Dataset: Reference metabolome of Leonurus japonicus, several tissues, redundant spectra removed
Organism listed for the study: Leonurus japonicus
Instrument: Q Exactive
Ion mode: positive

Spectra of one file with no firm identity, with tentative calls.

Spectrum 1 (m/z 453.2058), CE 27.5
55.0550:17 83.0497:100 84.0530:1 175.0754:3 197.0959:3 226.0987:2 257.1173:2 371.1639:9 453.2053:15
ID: Tentative formulas, best first: C30H29O4+, score 0.81; C22H33N2O6S+, score 0.10. Under C30H29O4+: fragment formulas: 371.1639 C25H23O3+, 83.0497 C5H7O+, 55.0550 C4H7+. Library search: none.

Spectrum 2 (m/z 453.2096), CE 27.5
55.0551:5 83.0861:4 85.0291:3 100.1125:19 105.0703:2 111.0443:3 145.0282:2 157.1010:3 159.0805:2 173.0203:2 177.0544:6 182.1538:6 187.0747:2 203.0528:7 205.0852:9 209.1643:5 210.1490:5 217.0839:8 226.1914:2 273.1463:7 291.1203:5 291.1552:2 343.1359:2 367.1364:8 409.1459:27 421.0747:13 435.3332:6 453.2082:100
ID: Tentative composition C21H34NaO9+.

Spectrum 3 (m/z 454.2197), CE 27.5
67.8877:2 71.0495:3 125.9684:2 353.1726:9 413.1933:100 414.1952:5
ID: Tentative formulas, best first: C19H37NO9P+, score 0.20; C22H36N3O3S2+, score 0.12. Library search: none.

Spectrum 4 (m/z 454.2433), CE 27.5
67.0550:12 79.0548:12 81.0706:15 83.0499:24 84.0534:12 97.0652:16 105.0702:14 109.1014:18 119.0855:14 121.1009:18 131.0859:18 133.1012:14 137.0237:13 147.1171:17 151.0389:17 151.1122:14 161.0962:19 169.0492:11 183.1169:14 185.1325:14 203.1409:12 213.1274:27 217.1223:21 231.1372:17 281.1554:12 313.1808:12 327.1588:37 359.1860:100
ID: Tentative composition C23H36NO8+. Confidence 0.67.
Assigned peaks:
m/z 67.0550 C5H7+
m/z 79.0548 C6H7+
m/z 81.0706 C6H9+
m/z 83.0499 C5H7O+
m/z 97.0652 C6H9O+
m/z 105.0702 C8H9+
m/z 109.1014 C8H13+
m/z 119.0855 C9H11+
m/z 121.1009 C9H13+
m/z 131.0859 C10H11+
m/z 133.1012 C10H13+
m/z 137.0237 C7H5O3+
m/z 147.1171 C11H15+
m/z 151.0389 C8H7O3+
m/z 151.1122 C10H15O+
m/z 161.0962 C11H13O+
m/z 169.0492 C8H9O4+
m/z 183.1169 C14H15+
m/z 185.1325 C14H17+
m/z 213.1274 C15H17O+
m/z 217.1223 C14H17O2+
m/z 313.1808 C20H25O3+
m/z 327.1588 C20H23O4+
m/z 359.1860 C21H27O5+

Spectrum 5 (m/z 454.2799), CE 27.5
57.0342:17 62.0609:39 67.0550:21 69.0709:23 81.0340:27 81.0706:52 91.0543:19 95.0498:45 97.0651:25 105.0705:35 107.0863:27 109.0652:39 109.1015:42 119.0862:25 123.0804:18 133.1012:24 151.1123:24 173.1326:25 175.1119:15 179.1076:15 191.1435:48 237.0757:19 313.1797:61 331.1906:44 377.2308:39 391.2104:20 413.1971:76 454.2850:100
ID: By mass alone: 173.1326 C13H17+, 151.1123 C10H15O+, 133.1012 C10H13+, 123.0804 C8H11O+, 119.0862 C9H11+, 109.1015 C8H13+, 109.0652 C7H9O+, 105.0705 C8H9+, 97.0651 C6H9O+, 95.0498 C6H7O+, 91.0543 C7H7+, 81.0340 C5H5O+. Commonly read as 91.0543 (benzyl or tropylium), though other structures fit. No confident formula. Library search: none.

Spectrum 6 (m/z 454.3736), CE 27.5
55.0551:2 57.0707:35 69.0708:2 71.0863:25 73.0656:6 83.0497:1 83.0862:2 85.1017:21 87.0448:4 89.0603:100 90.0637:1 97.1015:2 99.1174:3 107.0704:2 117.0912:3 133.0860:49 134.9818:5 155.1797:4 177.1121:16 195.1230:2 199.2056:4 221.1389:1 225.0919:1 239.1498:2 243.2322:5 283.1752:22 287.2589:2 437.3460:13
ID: [M+NH4]+ of C23H48O7; a weak lead is CCCCCCCCCCCOCCOCCOCCOCCOCCOCCO or something close to it. Likely class: Organooxygen compounds. Confidence 0.67.
Structure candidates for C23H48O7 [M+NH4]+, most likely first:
CCCCCCCCCCCOCCOCCOCCOCCOCCOCCO, p=67%
none of these, p=33%
Assigned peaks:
m/z 57.0707 C4H9+
m/z 71.0863 C5H11+
m/z 73.0656 C4H9O+
m/z 85.1017 C6H13+
m/z 89.0603 C4H9O2+
m/z 133.0860 C6H13O3+
m/z 155.1797 C11H23+
m/z 177.1121 C8H17O4+
m/z 199.2056 C13H27O+
m/z 243.2322 C15H31O2+
m/z 283.1752 C12H27O7+

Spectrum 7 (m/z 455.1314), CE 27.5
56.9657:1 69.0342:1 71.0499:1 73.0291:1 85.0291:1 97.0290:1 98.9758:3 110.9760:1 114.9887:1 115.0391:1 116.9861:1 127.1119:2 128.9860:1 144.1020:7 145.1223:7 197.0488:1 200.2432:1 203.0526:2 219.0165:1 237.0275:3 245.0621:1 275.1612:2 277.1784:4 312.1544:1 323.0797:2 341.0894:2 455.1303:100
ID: By mass alone: 145.1223 C8H17O2+, 144.1020 C7H14NO2+, 127.1119 C8H15O+, 115.0391 C5H7O3+, 97.0290 C5H5O2+, 73.0291 C3H5O2+. No confident formula. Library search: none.

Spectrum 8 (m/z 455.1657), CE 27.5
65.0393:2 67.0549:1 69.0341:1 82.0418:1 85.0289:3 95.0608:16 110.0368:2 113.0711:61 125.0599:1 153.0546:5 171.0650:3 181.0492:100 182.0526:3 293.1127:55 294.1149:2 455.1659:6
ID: Mass differences fit C6H10O5 to 293.1127. Tentative formulas, best first: C20H27N2O10+, score 0.74. The first would be C20H26N2O10 as [M+H]+. Under C20H27N2O10+: main product ions: 293.1127 C14H17N2O5+, 181.0492 C9H9O4+, 153.0546 C8H9O3+, 113.0711 C5H9N2O+, 95.0608 C5H7N2+. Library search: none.

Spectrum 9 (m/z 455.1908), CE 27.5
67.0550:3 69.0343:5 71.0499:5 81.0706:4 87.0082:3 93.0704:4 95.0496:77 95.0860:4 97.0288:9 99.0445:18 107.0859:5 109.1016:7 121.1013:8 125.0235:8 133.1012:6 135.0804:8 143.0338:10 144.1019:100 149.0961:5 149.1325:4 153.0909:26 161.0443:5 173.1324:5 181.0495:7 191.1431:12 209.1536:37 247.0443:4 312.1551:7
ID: By mass alone: 149.0961 C10H13O+, 144.1019 C7H14NO2+, 135.0804 C9H11O+, 133.1012 C10H13+, 125.0235 C6H5O3+, 121.1013 C9H13+, 109.1016 C8H13+, 107.0859 C8H11+, 99.0445 C5H7O2+, 97.0288 C5H5O2+, 95.0496 C6H7O+. No confident formula. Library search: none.

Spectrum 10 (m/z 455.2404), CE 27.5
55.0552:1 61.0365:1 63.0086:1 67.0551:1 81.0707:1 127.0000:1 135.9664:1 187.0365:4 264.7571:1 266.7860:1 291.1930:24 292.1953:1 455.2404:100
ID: Likely formula C25H36O6 ([M+Na]+, ion C25H36NaO6+). Confidence 0.85.
Assigned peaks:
m/z 81.0707 C6H9+
m/z 187.0365 C9H8NaO3+
m/z 291.1930 C16H28NaO3+
m/z 455.2404 C25H36NaO6+ (precursor)

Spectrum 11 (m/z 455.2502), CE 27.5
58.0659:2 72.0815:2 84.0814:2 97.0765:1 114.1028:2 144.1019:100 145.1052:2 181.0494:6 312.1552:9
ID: By mass alone: 144.1019 C7H14NO2+. Tentative formulas, best first: C21H35N4O7+, score 0.35. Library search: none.

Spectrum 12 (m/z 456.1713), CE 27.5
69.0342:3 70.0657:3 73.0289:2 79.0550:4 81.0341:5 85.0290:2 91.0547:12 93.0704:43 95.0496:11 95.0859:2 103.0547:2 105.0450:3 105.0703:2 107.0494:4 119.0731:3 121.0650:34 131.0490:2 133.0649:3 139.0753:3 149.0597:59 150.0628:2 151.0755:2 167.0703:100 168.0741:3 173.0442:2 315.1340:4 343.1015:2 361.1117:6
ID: Tentative composition C17H30NO13+. Confidence 0.87.
Assigned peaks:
m/z 81.0341 C5H5O+
m/z 91.0547 C7H7+
m/z 93.0704 C7H9+
m/z 95.0496 C6H7O+
m/z 121.0650 C8H9O+
m/z 149.0597 C9H9O2+
m/z 167.0703 C9H11O3+

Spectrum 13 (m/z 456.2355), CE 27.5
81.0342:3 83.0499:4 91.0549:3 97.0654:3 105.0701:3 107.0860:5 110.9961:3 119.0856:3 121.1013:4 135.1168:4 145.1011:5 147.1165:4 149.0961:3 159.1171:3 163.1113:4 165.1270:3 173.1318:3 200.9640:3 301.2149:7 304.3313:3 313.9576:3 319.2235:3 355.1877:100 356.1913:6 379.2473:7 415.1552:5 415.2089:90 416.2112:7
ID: By mass alone: 145.1011 C11H13+. Tentative formulas, best first: C24H35NNaO6+, score 0.09. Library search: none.

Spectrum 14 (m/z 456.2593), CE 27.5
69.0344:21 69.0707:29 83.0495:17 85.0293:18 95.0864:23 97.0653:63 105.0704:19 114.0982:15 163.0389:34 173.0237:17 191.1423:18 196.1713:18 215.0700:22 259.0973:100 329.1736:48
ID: By mass alone: 105.0704 C8H9+, 97.0653 C6H9O+, 83.0495 C5H7O+. No confident formula. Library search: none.

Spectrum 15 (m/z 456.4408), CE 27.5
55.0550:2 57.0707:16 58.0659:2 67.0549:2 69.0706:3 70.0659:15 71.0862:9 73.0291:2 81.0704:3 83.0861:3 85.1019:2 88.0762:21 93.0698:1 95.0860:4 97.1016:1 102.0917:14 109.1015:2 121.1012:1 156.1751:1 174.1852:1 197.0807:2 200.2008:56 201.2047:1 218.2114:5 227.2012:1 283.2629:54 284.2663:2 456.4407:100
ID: Tentative composition C28H58NO3+. Confidence 0.89.
Assigned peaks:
m/z 57.0707 C4H9+
m/z 69.0706 C5H9+
m/z 71.0862 C5H11+
m/z 81.0704 C6H9+
m/z 83.0861 C6H11+
m/z 85.1019 C6H13+
m/z 95.0860 C7H11+
m/z 200.2008 C12H26NO+
m/z 218.2114 C12H28NO2+
m/z 283.2629 C18H35O2+
m/z 456.4407 C28H58NO3+ (precursor)
